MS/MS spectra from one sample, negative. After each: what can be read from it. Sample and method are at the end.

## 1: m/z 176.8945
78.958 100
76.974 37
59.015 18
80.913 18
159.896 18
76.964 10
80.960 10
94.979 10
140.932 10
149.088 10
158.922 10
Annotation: Likely inorganic or metal-containing ion. (p = 0.80) The spectrum may be mixed. Eluted at 9.7 min.

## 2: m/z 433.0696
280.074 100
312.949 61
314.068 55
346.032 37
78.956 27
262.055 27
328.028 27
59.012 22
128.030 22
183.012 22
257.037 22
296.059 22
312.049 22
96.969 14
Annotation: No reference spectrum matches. No confident formula. Neutral losses: C6H8O6 to 257.037. Eluted at 8.7 min.

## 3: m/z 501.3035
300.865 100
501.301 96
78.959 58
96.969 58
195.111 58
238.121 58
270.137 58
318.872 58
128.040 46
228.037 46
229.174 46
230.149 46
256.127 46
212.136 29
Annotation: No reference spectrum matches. No confident formula. The spectrum may be mixed. Eluted at 8.8 min.

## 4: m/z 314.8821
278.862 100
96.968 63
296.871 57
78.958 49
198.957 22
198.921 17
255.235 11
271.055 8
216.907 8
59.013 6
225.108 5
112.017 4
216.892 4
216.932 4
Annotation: Likely inorganic or metal-containing ion. (p = 0.80). Eluted at 8.8 min.

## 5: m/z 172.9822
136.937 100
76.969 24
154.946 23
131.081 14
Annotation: Likely inorganic or metal-containing ion. (p = 0.65). Eluted at 9.3 min.

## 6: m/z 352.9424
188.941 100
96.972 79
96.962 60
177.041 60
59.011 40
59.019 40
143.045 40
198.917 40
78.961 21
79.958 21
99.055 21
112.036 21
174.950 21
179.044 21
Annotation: Likely inorganic or metal-containing ion. (p = 0.65). Eluted at 9.7 min.

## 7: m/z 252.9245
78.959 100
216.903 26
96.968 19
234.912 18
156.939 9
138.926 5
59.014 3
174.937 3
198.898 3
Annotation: Likely inorganic or metal-containing ion. (p = 0.80) The spectrum may be mixed. Eluted at 8.8 min.

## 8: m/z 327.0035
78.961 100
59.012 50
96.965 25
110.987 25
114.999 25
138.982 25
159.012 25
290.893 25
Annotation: Likely inorganic or metal-containing ion. (p = 0.65) The spectrum may be mixed. Eluted at 8.8 min.

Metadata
Sample origin: Homo sapiens
Mass spectrometer: ABI Sciex 6600 TripleTOF
Sample: strain: PLC/PRF/5 (PLC) hepatocellular carcinoma cell line; genotype: circLARP2 knockout; material: Cultured cells; chromatography: HILIC; ACQUITY UPLC BEH Amide (100 x 2.1mm,1.7um)
Project: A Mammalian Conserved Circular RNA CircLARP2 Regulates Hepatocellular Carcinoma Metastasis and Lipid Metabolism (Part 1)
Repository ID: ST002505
